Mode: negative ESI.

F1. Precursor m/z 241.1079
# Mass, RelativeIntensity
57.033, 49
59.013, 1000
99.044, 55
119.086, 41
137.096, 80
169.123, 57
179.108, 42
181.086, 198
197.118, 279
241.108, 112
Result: Losses from the precursor: CO2 to 197.118, C2H4O2 to 181.086. No formula scored well. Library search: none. Energy setting: 27.5.

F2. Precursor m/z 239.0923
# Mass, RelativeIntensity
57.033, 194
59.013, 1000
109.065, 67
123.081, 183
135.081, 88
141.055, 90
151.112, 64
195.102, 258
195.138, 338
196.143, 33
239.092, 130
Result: Tentative composition C12H15O5-. The call may need more than this one scan. Energy setting: 27.5.

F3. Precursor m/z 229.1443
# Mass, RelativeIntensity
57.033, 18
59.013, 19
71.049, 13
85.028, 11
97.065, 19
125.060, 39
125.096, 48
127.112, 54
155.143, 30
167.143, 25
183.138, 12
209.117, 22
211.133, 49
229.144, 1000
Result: Losses from the precursor: H2O to 211.133, CH2O2 to 183.138, C2H2O3 to 155.143. No formula scored well. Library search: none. Energy setting: 27.5.

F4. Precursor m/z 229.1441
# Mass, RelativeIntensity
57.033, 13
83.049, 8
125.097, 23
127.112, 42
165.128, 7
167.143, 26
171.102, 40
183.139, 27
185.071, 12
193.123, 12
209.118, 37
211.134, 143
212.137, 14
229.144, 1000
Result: Losses from the precursor: H2O to 211.134, CH2O2 to 183.139. Candidate ion formulas, none certain: C12H21O4- (27% of fragment height). If C12H21O4-: fragments: 211.134 C12H19O3-, 193.123 C12H17O2-, 183.139 C11H19O2-, 171.102 C9H15O3-, 167.143 C11H19O-, 165.128 C11H17O-, 127.112 C8H15O-, 125.097 C8H13O-. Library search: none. Energy setting: 27.5.

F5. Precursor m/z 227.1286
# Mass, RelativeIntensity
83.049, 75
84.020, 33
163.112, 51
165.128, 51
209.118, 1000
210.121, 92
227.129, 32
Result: Tentative composition C12H19O4-. The call may need more than this one scan. Energy setting: 27.5.
Peak formulas, by exact mass: 163.112 C11H15O- (loss of CH2O2 + H2O); 165.128 C11H17O- (loss of CH2O3); 209.118 C12H17O3- (loss of H2O); 227.129 C12H19O4- (precursor)

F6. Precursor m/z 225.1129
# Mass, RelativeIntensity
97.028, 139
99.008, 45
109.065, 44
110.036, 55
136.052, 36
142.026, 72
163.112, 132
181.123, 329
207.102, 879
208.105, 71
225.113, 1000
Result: Tentative composition C12H17O4-. The call may need more than this one scan. Energy setting: 27.5.
Peak formulas, by exact mass: 163.112 C11H15O- (loss of CH2O3); 181.123 C11H17O2- (loss of CO2); 207.102 C12H15O3- (loss of H2O); 225.113 C12H17O4- (precursor)

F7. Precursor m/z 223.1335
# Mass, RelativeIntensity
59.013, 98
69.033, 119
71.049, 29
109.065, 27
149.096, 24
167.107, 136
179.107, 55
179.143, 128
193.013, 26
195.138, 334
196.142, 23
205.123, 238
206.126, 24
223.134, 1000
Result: Losses from the precursor: H2O to 205.123, CO to 195.138, CO2 to 179.143. No formula scored well. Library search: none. Energy setting: 27.5.

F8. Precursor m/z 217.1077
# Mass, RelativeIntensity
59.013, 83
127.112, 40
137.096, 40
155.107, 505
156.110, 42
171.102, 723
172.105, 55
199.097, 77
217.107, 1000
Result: Losses from the precursor: H2O to 199.097, CH2O2 to 171.102. No formula scored well. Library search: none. Energy setting: 27.5.

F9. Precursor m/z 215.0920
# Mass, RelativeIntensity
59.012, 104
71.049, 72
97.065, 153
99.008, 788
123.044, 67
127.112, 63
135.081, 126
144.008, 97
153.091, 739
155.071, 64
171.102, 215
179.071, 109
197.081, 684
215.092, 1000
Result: Tentative composition C10H15O5-. The call may need more than this one scan. Energy setting: 27.5.
Peak formulas, by exact mass: 127.112 C8H15O- (loss of C2O4); 153.091 C9H13O2- (loss of CH2O3); 155.071 C8H11O3- (loss of C2H4O2); 171.102 C9H15O3- (loss of CO2); 179.071 C10H11O3- (loss of 2 H2O); 197.081 C10H13O4- (loss of H2O); 215.092 C10H15O5- (precursor)

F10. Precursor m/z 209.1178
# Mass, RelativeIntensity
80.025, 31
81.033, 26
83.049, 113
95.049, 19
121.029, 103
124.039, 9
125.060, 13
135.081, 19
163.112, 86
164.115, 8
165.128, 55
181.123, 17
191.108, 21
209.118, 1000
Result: Losses from the precursor: H2O to 191.108, CO to 181.123, CO2 to 165.128, CH2O2 to 163.112. No formula scored well. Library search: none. Energy setting: 27.5.

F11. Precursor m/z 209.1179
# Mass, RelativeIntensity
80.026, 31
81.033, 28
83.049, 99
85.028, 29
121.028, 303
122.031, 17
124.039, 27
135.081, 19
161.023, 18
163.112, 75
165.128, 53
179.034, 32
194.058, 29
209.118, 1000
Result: Losses from the precursor: CO2 to 165.128, CH2O2 to 163.112. No formula scored well. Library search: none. Energy setting: 27.5.

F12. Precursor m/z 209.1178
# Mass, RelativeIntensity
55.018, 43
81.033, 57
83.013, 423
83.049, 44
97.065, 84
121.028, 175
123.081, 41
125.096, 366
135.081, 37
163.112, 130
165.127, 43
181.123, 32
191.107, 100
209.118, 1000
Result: Tentative composition C12H17O3-. The call may need more than this one scan. Energy setting: 27.5.

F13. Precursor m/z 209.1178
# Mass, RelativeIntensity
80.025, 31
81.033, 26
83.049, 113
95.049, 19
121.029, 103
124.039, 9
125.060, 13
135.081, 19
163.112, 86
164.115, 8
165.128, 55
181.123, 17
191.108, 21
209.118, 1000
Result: Losses from the precursor: H2O to 191.108, CO to 181.123, CO2 to 165.128, CH2O2 to 163.112. No formula scored well. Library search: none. Energy setting: 27.5.

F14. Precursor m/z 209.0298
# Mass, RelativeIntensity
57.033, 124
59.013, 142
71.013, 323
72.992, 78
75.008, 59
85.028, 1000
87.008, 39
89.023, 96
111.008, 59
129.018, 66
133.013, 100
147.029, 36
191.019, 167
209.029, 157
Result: Tentative composition C6H9O8-. The call may need more than this one scan. Energy setting: 27.5.

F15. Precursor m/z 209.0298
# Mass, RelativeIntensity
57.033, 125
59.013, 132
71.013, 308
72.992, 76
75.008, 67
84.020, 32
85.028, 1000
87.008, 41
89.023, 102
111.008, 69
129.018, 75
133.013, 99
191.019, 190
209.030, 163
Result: Tentative composition C6H9O8-. The call may need more than this one scan. Energy setting: 27.5.

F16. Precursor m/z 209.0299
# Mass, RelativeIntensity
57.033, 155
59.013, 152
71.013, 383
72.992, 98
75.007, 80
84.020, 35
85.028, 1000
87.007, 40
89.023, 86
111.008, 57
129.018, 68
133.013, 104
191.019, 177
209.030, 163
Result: Tentative composition C6H9O8-. The call may need more than this one scan. Energy setting: 27.5.

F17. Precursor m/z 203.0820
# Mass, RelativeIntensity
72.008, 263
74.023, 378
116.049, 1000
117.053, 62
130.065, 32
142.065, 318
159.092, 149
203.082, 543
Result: Tentative composition C11H11N2O2-. The call may need more than this one scan. Energy setting: 27.5.

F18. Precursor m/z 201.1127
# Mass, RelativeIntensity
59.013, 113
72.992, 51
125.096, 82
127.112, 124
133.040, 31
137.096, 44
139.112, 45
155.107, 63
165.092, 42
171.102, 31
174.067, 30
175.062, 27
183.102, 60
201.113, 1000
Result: Losses from the precursor: H2O to 183.102, CH2O2 to 155.107, CH2O2 + H2O to 137.096, C2H2O3 to 127.112. No formula scored well. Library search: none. Energy setting: 27.5.

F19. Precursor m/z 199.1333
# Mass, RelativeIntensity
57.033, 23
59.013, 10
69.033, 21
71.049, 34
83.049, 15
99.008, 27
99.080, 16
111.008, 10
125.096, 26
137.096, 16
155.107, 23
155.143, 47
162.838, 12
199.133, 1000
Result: Tentative composition C11H19O3-. Energy setting: 27.5.

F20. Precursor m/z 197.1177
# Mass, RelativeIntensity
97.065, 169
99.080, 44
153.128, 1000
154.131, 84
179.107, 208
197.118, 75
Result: Losses from the precursor: H2O to 179.107, CO2 to 153.128. No formula scored well. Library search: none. Energy setting: 27.5.

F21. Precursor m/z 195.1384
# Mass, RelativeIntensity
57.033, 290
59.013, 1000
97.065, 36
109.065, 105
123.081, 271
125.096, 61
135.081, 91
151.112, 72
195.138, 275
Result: The ion is C12H19O2-. Energy setting: 27.5.

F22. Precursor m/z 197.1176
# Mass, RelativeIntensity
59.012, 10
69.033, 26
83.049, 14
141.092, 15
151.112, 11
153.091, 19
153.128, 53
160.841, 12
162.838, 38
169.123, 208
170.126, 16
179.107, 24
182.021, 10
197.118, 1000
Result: Losses from the precursor: H2O to 179.107, CO to 169.123, CO2 to 153.128. No formula scored well. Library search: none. Energy setting: 27.5.

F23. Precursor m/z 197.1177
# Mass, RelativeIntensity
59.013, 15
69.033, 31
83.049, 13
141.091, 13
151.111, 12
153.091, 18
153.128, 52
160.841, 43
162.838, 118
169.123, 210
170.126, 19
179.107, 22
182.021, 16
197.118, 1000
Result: Losses from the precursor: H2O to 179.107, CO to 169.123, CO2 to 153.128. No formula scored well. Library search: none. Energy setting: 27.5.

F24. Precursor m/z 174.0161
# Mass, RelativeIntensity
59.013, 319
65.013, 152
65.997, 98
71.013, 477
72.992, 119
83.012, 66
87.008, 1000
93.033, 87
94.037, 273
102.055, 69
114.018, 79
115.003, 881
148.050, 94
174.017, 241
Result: Candidate ion formulas, none certain: C4H4N3O5- (54% of fragment height). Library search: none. Energy setting: 27.5.

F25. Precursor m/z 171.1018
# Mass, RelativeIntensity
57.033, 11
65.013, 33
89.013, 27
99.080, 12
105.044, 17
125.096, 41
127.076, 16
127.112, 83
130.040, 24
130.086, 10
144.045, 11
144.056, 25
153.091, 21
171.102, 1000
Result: Losses from the precursor: H2O to 153.091, CO2 to 127.112, CH2O2 to 125.096. No formula scored well. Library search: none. Energy setting: 27.5.

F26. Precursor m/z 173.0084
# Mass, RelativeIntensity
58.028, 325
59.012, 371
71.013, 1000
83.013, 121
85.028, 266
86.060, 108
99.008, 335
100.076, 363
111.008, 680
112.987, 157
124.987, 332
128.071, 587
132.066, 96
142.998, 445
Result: Tentative composition C6H5O6-. The call may need more than this one scan. Energy setting: 27.5.

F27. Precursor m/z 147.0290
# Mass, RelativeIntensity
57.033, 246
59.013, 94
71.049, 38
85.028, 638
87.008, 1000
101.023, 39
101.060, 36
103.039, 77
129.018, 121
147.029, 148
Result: Losses from the precursor: H2O to 129.018, C2H4O2 to 87.008. No formula scored well. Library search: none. Energy setting: 27.5.

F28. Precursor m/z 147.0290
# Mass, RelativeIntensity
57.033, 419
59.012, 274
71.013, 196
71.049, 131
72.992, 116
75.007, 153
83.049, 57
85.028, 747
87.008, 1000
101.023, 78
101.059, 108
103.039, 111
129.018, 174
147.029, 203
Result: Losses from the precursor: H2O to 129.018, CO2 to 103.039, C2H4O2 to 87.008. No formula scored well. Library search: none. Energy setting: 27.5.

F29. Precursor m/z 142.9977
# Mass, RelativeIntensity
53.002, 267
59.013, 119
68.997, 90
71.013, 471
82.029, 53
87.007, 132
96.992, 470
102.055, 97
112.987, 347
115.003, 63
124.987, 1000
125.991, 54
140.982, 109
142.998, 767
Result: Losses from the precursor: H2O to 124.987, CH2O to 112.987, CH2O2 to 96.992. No formula scored well. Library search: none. Energy setting: 27.5.

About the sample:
Study organism: Sesbania cannabina
Acquired on: Q Exactive
Data set: Reference metabolome of Sesbania cannabina, several tissues, redundant spectra removed
